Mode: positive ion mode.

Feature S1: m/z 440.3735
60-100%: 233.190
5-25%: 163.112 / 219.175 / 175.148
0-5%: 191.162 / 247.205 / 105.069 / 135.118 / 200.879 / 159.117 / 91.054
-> Ion C26H50NO4+, likely [M+NH4]+ of C26H46O4; structure open. Likely class: Benzene and substituted derivatives. This scan alone may not settle the call. Retention time: 718 s.

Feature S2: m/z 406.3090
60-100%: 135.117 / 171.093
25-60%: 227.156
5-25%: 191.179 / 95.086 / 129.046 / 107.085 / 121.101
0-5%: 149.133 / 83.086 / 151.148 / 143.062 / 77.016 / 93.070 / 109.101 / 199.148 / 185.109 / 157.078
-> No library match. Candidate ion formulas, none certain: C21H45NO4P+ 0.09. Small ions: 135.117 C10H15+, 121.101 C9H13+, 107.085 C8H11+, 95.086 C7H11+. Retention time: 722 s.

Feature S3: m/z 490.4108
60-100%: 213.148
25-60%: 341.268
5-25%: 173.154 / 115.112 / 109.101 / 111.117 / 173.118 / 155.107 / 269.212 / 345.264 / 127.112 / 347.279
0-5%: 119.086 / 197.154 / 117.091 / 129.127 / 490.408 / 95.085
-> Fragment formulas: 213.148 C12H21O3+, 173.154 C10H21O2+, 115.112 C7H15O+. Best ion formula, uncertain: C27H56NO6+. Retention time: 726 s.

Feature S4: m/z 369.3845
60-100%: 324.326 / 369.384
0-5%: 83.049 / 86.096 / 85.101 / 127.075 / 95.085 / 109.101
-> Likely Stearamidopropyl dimethylamine, CCCCCCCCCCCCCCCCCC(=O)NCCCN(C)C or a close isomer (C23H48N2O, [M+H]+). Likely class: Fatty Acyls. Retention time: 724 s.
Structure candidates for C23H48N2O [M+H]+, most likely first: Stearamidopropyl dimethylamine, CCCCCCCCCCCCCCCCCC(=O)NCCCN(C)C 81%; not listed 19%

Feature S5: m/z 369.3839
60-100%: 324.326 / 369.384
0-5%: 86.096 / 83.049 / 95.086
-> Likely Stearamidopropyl dimethylamine, CCCCCCCCCCCCCCCCCC(=O)NCCCN(C)C or a close isomer (C23H48N2O, [M+H]+). Likely class: Fatty Acyls. Retention time: 719 s.
Structure candidates for C23H48N2O [M+H]+, most likely first: Stearamidopropyl dimethylamine, CCCCCCCCCCCCCCCCCC(=O)NCCCN(C)C 81%; not listed 19%

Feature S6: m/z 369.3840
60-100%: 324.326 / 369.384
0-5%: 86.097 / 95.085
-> Likely Stearamidopropyl dimethylamine, CCCCCCCCCCCCCCCCCC(=O)NCCCN(C)C or a close isomer (C23H48N2O, [M+H]+). Likely class: Fatty Acyls. Retention time: 734 s.
Structure candidates for C23H48N2O [M+H]+, most likely first: Stearamidopropyl dimethylamine, CCCCCCCCCCCCCCCCCC(=O)NCCCN(C)C 81%; not listed 19%

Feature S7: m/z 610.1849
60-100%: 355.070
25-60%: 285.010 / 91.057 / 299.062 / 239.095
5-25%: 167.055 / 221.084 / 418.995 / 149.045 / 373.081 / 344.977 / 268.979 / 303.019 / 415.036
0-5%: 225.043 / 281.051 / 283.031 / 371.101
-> Reads as siloxane background ion. Retention time: 727 s.

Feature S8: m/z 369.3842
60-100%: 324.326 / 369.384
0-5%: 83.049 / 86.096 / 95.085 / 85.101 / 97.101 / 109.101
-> Likely Stearamidopropyl dimethylamine, CCCCCCCCCCCCCCCCCC(=O)NCCCN(C)C or a close isomer (C23H48N2O, [M+H]+). Likely class: Fatty Acyls. Retention time: 729 s.
Structure candidates for C23H48N2O [M+H]+, most likely first: Stearamidopropyl dimethylamine, CCCCCCCCCCCCCCCCCC(=O)NCCCN(C)C 81%; not listed 19%

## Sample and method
Source given for the study: environmental samples
Instrument: Q Exactive
Preparation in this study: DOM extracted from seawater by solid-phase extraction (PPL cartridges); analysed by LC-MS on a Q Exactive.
Setting: coral reef
Extract: solid-phase extraction (PPL)
Method: Q Exactive LC-MS
Material: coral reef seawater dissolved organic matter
Dataset: DOM - Curacao Coral Reef
